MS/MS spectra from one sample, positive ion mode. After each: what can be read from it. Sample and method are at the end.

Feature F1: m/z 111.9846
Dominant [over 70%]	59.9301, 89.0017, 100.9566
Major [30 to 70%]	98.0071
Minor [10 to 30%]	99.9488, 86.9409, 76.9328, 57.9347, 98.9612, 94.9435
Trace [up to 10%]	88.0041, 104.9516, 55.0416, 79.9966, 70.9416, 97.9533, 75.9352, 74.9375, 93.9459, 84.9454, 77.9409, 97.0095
Reads as inorganic or metal-containing ion. It comes off at 9.2 min.

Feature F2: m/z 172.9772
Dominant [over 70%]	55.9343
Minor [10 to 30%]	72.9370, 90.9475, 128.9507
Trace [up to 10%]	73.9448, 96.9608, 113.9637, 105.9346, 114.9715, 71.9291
Reads as inorganic or metal-containing ion. It comes off at 9.4 min.

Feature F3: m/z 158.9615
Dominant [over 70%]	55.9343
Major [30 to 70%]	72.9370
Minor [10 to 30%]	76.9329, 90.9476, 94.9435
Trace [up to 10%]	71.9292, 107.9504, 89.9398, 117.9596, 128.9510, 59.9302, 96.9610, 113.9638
Reads as inorganic or metal-containing ion. It comes off at 9.3 min.

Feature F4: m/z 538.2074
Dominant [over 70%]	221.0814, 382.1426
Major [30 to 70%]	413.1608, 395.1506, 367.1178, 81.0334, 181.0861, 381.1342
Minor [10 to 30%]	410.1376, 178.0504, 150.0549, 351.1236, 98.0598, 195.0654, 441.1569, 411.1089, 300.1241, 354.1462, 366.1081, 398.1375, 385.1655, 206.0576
Likely formula C29H31NO9 ([M+H]+, ion C29H32NO9+). It comes off at 9.4 min.
Fragment ions: 81.0334 C5H5O+; 98.0598 C5H8NO+; 150.0549 C8H8NO2+; 178.0504 C9H8NO3+; 181.0861 C10H13O3+; 195.0654 C10H11O4+; 206.0576 C11H10O4+•; 221.0814 C12H13O4+; 351.1236 C21H19O5+ (C8H13NO4 lost); 354.1462 C21H22O5+•; 366.1081 C21H18O6+•; 367.1178 C21H19O6+ (C8H13NO3 lost); 381.1342 C22H21O6+ (C7H11NO3 lost); 385.1655 C22H25O6+ (C7H7NO3 lost); 395.1506 C26H21NO3+•; 410.1376 C26H20NO4+ (C3H12O5 lost); 413.1608 C26H23NO4+•; 441.1569 C27H23NO5+•

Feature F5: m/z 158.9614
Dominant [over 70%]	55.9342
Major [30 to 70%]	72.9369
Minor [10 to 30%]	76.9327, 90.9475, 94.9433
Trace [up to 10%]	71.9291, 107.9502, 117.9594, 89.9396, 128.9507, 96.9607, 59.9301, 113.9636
Reads as inorganic or metal-containing ion. It comes off at 9.4 min.

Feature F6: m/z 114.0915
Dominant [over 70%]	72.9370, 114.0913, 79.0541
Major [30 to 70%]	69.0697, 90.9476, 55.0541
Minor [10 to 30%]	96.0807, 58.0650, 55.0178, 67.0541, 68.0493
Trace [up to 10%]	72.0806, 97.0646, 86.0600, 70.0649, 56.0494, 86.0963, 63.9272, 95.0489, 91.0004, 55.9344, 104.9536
Likely formula C6H11NO ([M+H]+, ion C6H12NO+). It comes off at 9.3 min.
Candidates, with the chance of each: Caprolactam, OC1=NCCCCC1 as [M+H]+, p=0.12; Aminocaproic acid, NCCCCCC(=O)O as [M+H-H2O]+, p=0.04; Leucine, CC(C)CC(N)C(=O)O as [M+H-H2O]+, p=0.04; 3-iminohexan-2-one, CCCC(=N)C(C)=O as [M+H]+, p=0.03; none of these, p=0.77
Fragment ions: 55.0178 C3H3O+ (C3H9N lost); 55.0541 C4H7+ (C2H5NO lost); 56.0494 C3H6N+ (C3H6O lost); 58.0650 C3H8N+ (C3H4O lost); 67.0541 C5H7+ (CH5NO lost); 68.0493 C4H6N+ (C2H6O lost); 69.0697 C5H9+ (CH3NO lost); 70.0649 C4H8N+ (C2H4O lost); 72.0806 C4H10N+ (C2H2O lost); 79.0541 C6H7+ (H2O + NH3 lost); 86.0600 C4H8NO+ (C2H4 lost); 86.0963 C5H12N+ (CO lost); 96.0807 C6H10N+ (H2O lost); 97.0646 C6H9O+ (NH3 lost); 114.0913 precursor

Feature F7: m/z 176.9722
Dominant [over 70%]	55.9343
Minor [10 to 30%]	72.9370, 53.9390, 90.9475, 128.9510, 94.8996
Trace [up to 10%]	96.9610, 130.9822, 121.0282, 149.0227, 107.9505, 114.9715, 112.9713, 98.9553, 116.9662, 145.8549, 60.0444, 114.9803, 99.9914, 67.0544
Reads as inorganic or metal-containing ion. It comes off at 9.3 min.

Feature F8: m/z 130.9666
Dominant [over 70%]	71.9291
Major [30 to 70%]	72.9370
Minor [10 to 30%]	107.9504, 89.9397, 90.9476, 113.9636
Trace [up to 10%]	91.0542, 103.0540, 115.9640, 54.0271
Reads as inorganic or metal-containing ion. It comes off at 9.4 min.

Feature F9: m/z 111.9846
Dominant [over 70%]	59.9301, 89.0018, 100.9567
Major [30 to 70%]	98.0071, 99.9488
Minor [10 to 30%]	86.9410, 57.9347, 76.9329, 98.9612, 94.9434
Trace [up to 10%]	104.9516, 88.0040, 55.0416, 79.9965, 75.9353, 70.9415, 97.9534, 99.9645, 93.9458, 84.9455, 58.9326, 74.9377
Reads as inorganic or metal-containing ion. It comes off at 9.3 min.

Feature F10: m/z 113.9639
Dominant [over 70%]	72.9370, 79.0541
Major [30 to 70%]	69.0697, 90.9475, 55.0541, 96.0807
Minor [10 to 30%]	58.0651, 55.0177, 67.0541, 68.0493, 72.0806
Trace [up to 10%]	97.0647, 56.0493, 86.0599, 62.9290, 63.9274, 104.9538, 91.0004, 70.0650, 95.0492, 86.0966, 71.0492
Not annotated. It comes off at 9.3 min.

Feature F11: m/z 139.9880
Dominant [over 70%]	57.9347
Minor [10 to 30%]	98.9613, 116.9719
Reads as inorganic or metal-containing ion. It comes off at 9.4 min.

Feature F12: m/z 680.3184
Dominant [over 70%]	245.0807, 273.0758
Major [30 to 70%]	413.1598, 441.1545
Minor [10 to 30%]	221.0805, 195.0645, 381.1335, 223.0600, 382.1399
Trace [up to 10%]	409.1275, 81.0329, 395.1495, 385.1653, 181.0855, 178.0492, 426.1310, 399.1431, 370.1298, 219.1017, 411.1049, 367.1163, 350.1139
Ranked ion formulas (unconfirmed): C36H46N3O10+ (100% of fragment height). It comes off at 9.3 min.

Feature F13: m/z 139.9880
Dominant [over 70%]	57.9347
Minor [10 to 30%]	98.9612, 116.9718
Reads as inorganic or metal-containing ion. It comes off at 9.3 min.

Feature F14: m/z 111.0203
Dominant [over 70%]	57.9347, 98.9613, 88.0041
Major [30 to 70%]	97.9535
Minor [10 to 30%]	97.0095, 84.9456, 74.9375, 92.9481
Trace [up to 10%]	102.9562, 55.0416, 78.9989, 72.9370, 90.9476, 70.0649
Reads as inorganic or metal-containing ion. It comes off at 9.4 min.

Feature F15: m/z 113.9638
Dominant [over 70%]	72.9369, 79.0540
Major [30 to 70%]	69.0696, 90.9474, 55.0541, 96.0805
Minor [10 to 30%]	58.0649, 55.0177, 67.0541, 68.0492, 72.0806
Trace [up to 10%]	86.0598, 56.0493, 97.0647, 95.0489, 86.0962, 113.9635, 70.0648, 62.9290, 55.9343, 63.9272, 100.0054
Not annotated. It comes off at 9.3 min.

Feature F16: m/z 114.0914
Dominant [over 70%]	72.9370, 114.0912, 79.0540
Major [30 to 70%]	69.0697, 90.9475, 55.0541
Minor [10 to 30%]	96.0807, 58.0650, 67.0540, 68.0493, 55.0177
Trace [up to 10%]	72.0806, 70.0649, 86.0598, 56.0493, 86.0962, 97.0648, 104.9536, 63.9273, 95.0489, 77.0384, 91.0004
Likely formula C6H11NO ([M+H]+, ion C6H12NO+). It comes off at 9.4 min.
Candidates, with the chance of each: Caprolactam, OC1=NCCCCC1 as [M+H]+, p=0.12; Aminocaproic acid, NCCCCCC(=O)O as [M+H-H2O]+, p=0.04; Leucine, CC(C)CC(N)C(=O)O as [M+H-H2O]+, p=0.04; 3-iminohexan-2-one, CCCC(=N)C(C)=O as [M+H]+, p=0.03; none of these, p=0.77
Fragment ions: 55.0177 C3H3O+ (C3H9N lost); 55.0541 C4H7+ (C2H5NO lost); 56.0493 C3H6N+ (C3H6O lost); 58.0650 C3H8N+ (C3H4O lost); 67.0540 C5H7+ (CH5NO lost); 68.0493 C4H6N+ (C2H6O lost); 69.0697 C5H9+ (CH3NO lost); 70.0649 C4H8N+ (C2H4O lost); 72.0806 C4H10N+ (C2H2O lost); 79.0540 C6H7+ (H2O + NH3 lost); 86.0598 C4H8NO+ (C2H4 lost); 86.0962 C5H12N+ (CO lost); 96.0807 C6H10N+ (H2O lost); 97.0648 C6H9O+ (NH3 lost); 114.0912 precursor

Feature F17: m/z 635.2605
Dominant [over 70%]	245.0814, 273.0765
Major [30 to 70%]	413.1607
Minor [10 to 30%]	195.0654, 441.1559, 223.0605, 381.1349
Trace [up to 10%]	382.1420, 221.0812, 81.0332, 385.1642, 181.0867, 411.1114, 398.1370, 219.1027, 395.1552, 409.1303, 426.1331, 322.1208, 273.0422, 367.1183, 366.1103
Best ion formula, uncertain: C34H39N2O10+. It comes off at 9.3 min.
Candidates for C34H38N2O10 [M+H]+, with the chance of each: Piplartine-dimer A, COc1cc(C2C(C(=O)N3CCC=CC3=O)C(c3cc(OC)c(OC)c(OC)c3)C2C(=O)N2CCC=CC2=O)cc(OC)c1OC, p=0.35; none of these, p=0.65
Fragment ions: 81.0332 C5H5O+; 181.0867 C10H13O3+; 195.0654 C10H11O4+; 221.0812 C12H13O4+; 223.0605 C11H11O5+; 245.0814 C14H13O4+; 273.0765 C15H13O5+; 381.1349 C25H19NO3+•; 382.1420 C25H20NO3+; 385.1642 C22H25O6+; 398.1370 C25H20NO4+; 413.1607 C26H23NO4+•; 426.1331 C26H20NO5+; 441.1559 C27H23NO5+•

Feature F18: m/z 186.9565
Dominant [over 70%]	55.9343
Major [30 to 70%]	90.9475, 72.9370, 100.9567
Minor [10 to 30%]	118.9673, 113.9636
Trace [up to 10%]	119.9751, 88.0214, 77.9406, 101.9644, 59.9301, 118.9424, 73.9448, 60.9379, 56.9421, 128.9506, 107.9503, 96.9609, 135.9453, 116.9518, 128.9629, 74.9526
Reads as inorganic or metal-containing ion. It comes off at 9.3 min.

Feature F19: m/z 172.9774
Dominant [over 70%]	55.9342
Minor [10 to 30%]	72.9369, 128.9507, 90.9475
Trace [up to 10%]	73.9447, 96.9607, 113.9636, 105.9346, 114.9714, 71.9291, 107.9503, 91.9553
Reads as inorganic or metal-containing ion. It comes off at 9.2 min.

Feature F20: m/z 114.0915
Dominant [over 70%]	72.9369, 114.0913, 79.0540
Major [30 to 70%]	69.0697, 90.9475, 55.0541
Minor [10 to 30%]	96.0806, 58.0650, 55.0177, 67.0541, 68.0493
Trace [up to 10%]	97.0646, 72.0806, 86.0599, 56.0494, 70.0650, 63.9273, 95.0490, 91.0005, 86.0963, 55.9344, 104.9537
Likely formula C6H11NO ([M+H]+, ion C6H12NO+). It comes off at 9.2 min.
Candidates, with the chance of each: Caprolactam, OC1=NCCCCC1 as [M+H]+, p=0.12; Aminocaproic acid, NCCCCCC(=O)O as [M+H-H2O]+, p=0.04; Leucine, CC(C)CC(N)C(=O)O as [M+H-H2O]+, p=0.04; 3-iminohexan-2-one, CCCC(=N)C(C)=O as [M+H]+, p=0.03; none of these, p=0.77
Fragment ions: 55.0177 C3H3O+ (C3H9N lost); 55.0541 C4H7+ (C2H5NO lost); 56.0494 C3H6N+ (C3H6O lost); 58.0650 C3H8N+ (C3H4O lost); 67.0541 C5H7+ (CH5NO lost); 68.0493 C4H6N+ (C2H6O lost); 69.0697 C5H9+ (CH3NO lost); 70.0650 C4H8N+ (C2H4O lost); 72.0806 C4H10N+ (C2H2O lost); 79.0540 C6H7+ (H2O + NH3 lost); 86.0599 C4H8NO+ (C2H4 lost); 86.0963 C5H12N+ (CO lost); 96.0806 C6H10N+ (H2O lost); 97.0646 C6H9O+ (NH3 lost); 114.0913 precursor

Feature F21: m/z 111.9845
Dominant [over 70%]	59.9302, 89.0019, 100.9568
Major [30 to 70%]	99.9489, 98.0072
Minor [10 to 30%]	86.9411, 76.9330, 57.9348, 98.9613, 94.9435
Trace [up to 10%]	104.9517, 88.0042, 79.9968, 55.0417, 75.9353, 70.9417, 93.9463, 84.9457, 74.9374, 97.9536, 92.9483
Reads as inorganic or metal-containing ion. It comes off at 9.4 min.

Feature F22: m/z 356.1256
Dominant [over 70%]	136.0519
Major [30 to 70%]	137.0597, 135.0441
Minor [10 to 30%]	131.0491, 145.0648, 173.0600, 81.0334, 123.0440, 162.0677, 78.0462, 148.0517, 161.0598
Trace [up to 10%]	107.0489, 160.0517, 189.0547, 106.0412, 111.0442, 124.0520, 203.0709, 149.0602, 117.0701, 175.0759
Ranked ion formulas (unconfirmed): C16H23NO6P+ (100% of fragment height). If C16H23NO6P+: peaks explained: 203.0709 C12H11O3+, 189.0547 C11H9O3+, 173.0600 C11H9O2+, 161.0598 C10H9O2+, 149.0602 C9H9O2+, 145.0648 C10H9O+, 137.0597 C8H9O2+, 135.0441 C8H7O2+, 131.0491 C9H7O+, 123.0440 C7H7O2+, 111.0442 C6H7O2+, 107.0489 C7H7O+, 81.0334 C5H5O+. It comes off at 9.3 min.

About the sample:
Organism: Piper
Instrument: Orbitrap ID-X
Preparation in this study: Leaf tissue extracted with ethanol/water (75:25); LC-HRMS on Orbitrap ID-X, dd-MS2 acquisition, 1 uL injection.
Material: leaf
Extract: ethanol/water 75:25
Method: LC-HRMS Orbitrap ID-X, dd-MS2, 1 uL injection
Dataset: Piper Plants LC-HRMS Screening
Accession: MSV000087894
